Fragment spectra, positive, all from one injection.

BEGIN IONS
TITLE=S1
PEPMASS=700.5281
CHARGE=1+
337.273 100
95.086 84 C7H11+
339.289 76
81.070 68 C6H9+
364.260 54 C22H36O4+•
109.101 54 C8H13+
83.086 52 C6H11+
266.284 44
69.071 42 C5H9+
67.055 41 C5H7+
97.101 39 C7H13+
313.273 33
129.055 33 C6H9O3+
121.101 32 C9H13+
123.117 32
97.065 29 C6H9O+
57.071 28 C4H9+
245.226 26
135.117 24 C10H15+
107.086 21 C8H11+
93.070 21 C7H9+
161.132 19 C12H17+
END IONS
Composition C39H75NO7P+; not identified further. Likely class: Glycerophospholipids. Confidence 1.00. Retention time: 18.3 min. Collision energy 30.

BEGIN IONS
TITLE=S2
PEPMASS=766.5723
184.073 100 C5H15NO4P+
341.304 22
185.077 19
95.086 11 C7H11+
146.982 11
57.071 11 C4H9+
81.070 11 C6H9+
71.086 10 C5H11+
186.077 9
627.534 9 C41H71O4+
86.097 8 C5H12N+
85.102 7 C6H13+
93.070 7 C7H9+
67.055 7 C5H7+
119.086 6 C9H11+
97.102 6 C7H13+
109.101 6 C8H13+
91.055 6 C7H7+
203.179 4 C15H23+
69.071 4 C5H9+
79.055 4 C6H7+
121.101 4 C9H13+
END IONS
Best ion formula, uncertain: C44H81NO7P+. Likely class: Glycerophospholipids. Confidence 0.75. Retention time: 18.4 min. Collision energy 30.

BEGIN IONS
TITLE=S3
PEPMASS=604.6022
264.268 100
265.271 33
95.086 26 C7H11+
83.086 21 C6H11+
81.070 20 C6H9+
69.071 17 C5H9+
97.102 16 C7H13+
109.101 15 C8H13+
282.278 14
252.268 12 C17H34N+
67.055 11 C5H7+
121.101 11 C9H13+
236.237 11 C16H30N+
57.071 10 C4H9+
135.117 9 C10H15+
71.086 7 C5H11+
123.117 7
283.282 7
55.055 7 C4H7+
111.117 6 C8H15+
93.070 5 C7H9+
85.102 5 C6H13+
END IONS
Composition C40H78NO2+; not identified further. Likely class: Sphingolipids. Confidence 1.00. The spectrum may be mixed. Retention time: 19.1 min. Collision energy 30.

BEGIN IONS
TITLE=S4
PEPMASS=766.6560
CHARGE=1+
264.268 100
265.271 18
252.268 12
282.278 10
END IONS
Composition C46H88NO7+; not identified further. Retention time: 19.1 min. Collision energy 30.

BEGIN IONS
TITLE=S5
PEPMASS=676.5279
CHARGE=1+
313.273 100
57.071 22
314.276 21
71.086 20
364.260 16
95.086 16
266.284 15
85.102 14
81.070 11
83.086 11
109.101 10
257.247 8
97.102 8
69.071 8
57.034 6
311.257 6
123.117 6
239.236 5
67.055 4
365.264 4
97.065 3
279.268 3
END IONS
Composition C37H75NO7P+; not identified further. Retention time: 18.3 min. Collision energy 30.

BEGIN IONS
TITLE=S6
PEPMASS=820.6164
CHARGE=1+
184.073 100 C5H15NO4P+
185.076 7
86.097 6 C5H12N+
END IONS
Ion C48H87NO7P+, likely [M+H]+ of C48H86NO7P; structure open. Likely class: Glycerophospholipids. Confidence 0.85. Retention time: 18.3 min. Collision energy 30.

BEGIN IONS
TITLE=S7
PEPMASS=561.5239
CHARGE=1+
95.086 100 C7H11+
81.070 82 C6H9+
69.071 80 C5H9+
83.086 71 C6H11+
97.102 61 C7H13+
109.101 60 C8H13+
97.065 57 C6H9O+
69.034 57 C4H5O+
67.055 56 C5H7+
57.071 55 C4H9+
121.101 54 C9H13+
93.070 49 C7H9+
279.268 44
71.086 39 C5H11+
135.117 36 C10H15+
107.086 35 C8H11+
79.055 34 C6H7+
55.055 32 C4H7+
85.102 27 C6H13+
123.117 22
111.117 22 C8H15+
149.132 17 C11H17+
END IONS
Best ion formula, uncertain: C37H69O3+. Confidence 0.70. Retention time: 18.6 min. Collision energy 30.

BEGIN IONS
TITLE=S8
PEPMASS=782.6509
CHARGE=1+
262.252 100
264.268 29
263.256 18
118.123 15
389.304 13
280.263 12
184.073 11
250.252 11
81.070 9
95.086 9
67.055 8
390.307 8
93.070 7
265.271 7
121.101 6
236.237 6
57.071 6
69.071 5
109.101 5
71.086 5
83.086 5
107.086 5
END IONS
Best ion formula, uncertain: C46H88NO8+. Retention time: 18.9 min. Collision energy 30.

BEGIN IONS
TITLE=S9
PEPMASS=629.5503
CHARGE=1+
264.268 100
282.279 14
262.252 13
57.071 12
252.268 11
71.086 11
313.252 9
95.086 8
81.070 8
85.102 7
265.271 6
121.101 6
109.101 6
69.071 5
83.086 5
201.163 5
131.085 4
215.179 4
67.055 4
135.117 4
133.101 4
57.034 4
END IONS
Small ions: 121.101 C9H13+, 109.101 C8H13+, 95.086 C7H11+, 85.102 C6H13+, 83.086 C6H11+, 81.070 C6H9+, 71.086 C5H11+, 69.071 C5H9+. Retention time: 18.9 min. Collision energy 30.

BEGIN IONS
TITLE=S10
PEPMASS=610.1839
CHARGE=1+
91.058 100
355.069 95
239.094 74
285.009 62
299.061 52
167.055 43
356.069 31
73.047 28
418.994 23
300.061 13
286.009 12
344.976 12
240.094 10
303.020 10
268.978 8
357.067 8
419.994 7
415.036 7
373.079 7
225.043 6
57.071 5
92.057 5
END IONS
Likely siloxane background ion. Confidence 0.95. Retention time: 19.1 min. Collision energy 30.

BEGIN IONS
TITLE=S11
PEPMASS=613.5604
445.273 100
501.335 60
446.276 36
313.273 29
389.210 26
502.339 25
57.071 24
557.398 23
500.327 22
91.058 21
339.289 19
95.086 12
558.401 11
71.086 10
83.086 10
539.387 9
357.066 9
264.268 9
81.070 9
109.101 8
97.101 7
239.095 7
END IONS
Composition C37H74NO5+; not identified further. What was isolated is the M+1 isotope of that ion. The spectrum may be mixed. Retention time: 19.0 min. Collision energy 30.

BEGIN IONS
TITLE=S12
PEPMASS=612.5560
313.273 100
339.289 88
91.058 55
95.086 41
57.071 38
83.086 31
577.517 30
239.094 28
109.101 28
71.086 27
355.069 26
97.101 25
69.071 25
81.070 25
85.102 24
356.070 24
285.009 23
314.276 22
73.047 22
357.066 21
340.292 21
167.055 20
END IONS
Composition C37H74NO5+; not identified further. Retention time: 19.0 min. Collision energy 30.

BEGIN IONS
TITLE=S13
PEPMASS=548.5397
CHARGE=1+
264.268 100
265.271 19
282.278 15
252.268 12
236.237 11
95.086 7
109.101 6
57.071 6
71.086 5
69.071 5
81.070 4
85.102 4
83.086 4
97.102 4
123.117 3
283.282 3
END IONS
Composition C36H70NO2+; not identified further. Retention time: 18.7 min. Collision energy 30.

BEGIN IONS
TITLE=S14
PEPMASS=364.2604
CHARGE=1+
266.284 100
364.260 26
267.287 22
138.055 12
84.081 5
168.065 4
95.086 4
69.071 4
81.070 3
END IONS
Best ion formula, uncertain: C18H39NO4P+. May be an in-source fragment. Retention time: 18.6 min. Collision energy 30.

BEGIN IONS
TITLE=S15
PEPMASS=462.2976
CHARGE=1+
57.071 100 C4H9+
71.086 62 C5H11+
109.101 62 C8H13+
69.071 56 C5H9+
83.086 54 C6H11+
95.086 53 C7H11+
97.102 46 C7H13+
155.010 46 C3H8O5P+
123.117 44
85.102 36 C6H13+
81.070 32 C6H9+
111.117 29 C8H15+
137.132 28 C10H17+
121.101 22 C9H13+
308.294 20 C20H38NO+
149.132 17 C11H17+
151.112 16 C10H15O+
125.132 15 C9H17+
135.117 13 C10H15+
95.049 11 C6H7O+
151.148 11 C11H19+
55.055 11 C4H7+
END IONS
A weak lead: LPE 18:1, C23H46NO7P, [M+H-H2O]+. Another ion of the same compound would help confirm this. Confidence 0.54. Retention time: 18.4 min. Collision energy 30.

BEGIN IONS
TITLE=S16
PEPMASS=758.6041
184.073 100 C5H15NO4P+
86.097 4 C5H12N+
END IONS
Best ion formula, uncertain: C43H85NO7P+. Likely class: Glycerophospholipids. Confidence 0.87. Retention time: 18.4 min. Collision energy 30.

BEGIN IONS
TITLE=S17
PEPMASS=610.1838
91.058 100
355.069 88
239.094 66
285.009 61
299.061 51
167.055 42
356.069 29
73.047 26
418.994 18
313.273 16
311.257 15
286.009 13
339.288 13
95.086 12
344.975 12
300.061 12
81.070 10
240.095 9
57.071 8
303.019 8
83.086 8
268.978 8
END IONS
Likely siloxane background ion. Confidence 0.95. Retention time: 18.7 min. Collision energy 30.

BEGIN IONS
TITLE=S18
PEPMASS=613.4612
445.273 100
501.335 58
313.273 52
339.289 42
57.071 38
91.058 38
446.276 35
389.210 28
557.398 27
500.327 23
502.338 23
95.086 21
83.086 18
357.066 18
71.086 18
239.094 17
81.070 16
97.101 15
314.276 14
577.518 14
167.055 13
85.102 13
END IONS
Small ions: 97.101 C7H13+, 95.086 C7H11+, 85.102 C6H13+, 83.086 C6H11+, 81.070 C6H9+, 71.086 C5H11+. The spectrum may be mixed. Retention time: 19.0 min. Collision energy 30.

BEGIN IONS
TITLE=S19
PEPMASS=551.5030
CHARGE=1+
268.299 100
57.071 48 C4H9+
71.086 42 C5H11+
284.294 31
85.102 30 C6H13+
95.086 27 C7H11+
83.086 23 C6H11+
534.560 19
81.070 19 C6H9+
97.102 19 C7H13+
69.071 17 C5H9+
109.101 16 C8H13+
123.117 10
286.310 8
111.117 8 C8H15+
311.258 8 C19H35O3+
67.055 7 C5H7+
137.132 5 C10H17+
239.236 5 C16H31O+
55.055 4 C4H7+
99.117 4
57.034 3
END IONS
Composition C35H67O4+; not identified further. Likely class: Glycerolipids. Confidence 1.00. Retention time: 18.9 min. Collision energy 30.

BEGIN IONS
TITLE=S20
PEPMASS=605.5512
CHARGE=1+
57.071 100 C4H9+
495.265 99
95.086 96 C7H11+
264.268 81
83.086 79 C6H11+
71.086 78 C5H11+
81.070 78 C6H9+
265.271 75
69.071 71 C5H9+
109.101 70 C8H13+
97.101 59 C7H13+
85.102 56 C6H13+
439.202 52
67.055 37 C5H7+
121.101 35 C9H13+
123.117 32
111.117 29 C8H15+
55.055 23 C4H7+
135.117 23 C10H15+
605.549 15 C39H73O4+ (precursor)
149.132 14 C11H17+
137.132 14 C10H17+
END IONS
Ion C39H73O4+, likely [M+H-H2O]+ of C39H74O5; structure open. Likely class: Glycerolipids. A better scan would help confirm this. Confidence 0.87. Retention time: 18.8 min. Collision energy 30.

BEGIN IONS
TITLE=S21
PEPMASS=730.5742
339.289 100
367.320 75
237.079 54
95.086 41 C7H11+
83.086 37 C6H11+
69.071 37 C5H9+
81.070 33 C6H9+
97.102 32 C7H13+
109.101 28 C8H13+
340.292 27
57.071 26 C4H9+
121.101 22 C9H13+
368.323 22
392.291 20
135.117 20 C10H15+
364.260 18 C22H36O4+•
67.055 18 C5H7+
71.086 18 C5H11+
294.315 16
111.117 16 C8H15+
57.034 16 C3H5O+
97.065 13 C6H9O+
END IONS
Composition C41H81NO7P+; not identified further. Likely class: Glycerophospholipids. Confidence 1.00. Retention time: 18.8 min. Collision energy 30.

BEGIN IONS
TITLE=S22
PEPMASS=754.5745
367.320 100
95.086 82 C7H11+
81.070 75 C6H9+
363.289 56
121.101 55 C9H13+
67.055 54 C5H7+
93.070 52 C7H9+
83.086 48 C6H11+
69.071 48 C5H9+
109.101 44 C8H13+
135.117 42 C10H15+
294.315 39
97.102 37 C7H13+
107.086 37 C8H11+
57.071 36 C4H9+
392.292 34 C24H40O4+•
71.086 31 C5H11+
79.055 31 C6H7+
97.065 28 C6H9O+
250.252 24
129.055 24 C6H9O3+
264.268 24
END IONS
Composition C43H81NO7P+; not identified further. Likely class: Glycerophospholipids. Confidence 0.99. Retention time: 18.9 min. Collision energy 30.

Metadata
Sample origin: Cricetulus griseus
Mass spectrometer: Thermo Q Exactive Orbitrap
Study design: Lipidomics of Golgi membrane from Chinese hamster ovary cells to detect short acyl chain phosphatidylcholines. The finding suggests how short phosphatidic acid and diacylglycerol could be generated for COPI vesicle fission. Only one run is present, so there is no comparison.
Run details: material: Golgi membrane from CHO cells; extract: acidified chloroform/methanol (1:2); Golgi membrane sample; chromatography: Reversed phase; ACQUITY BEH C8 column (2.1 × 100 mm, 1.7 µm)
Title: Analysis of short chain phosphatidylcholine (PC) on the Golgi membrane
Accession: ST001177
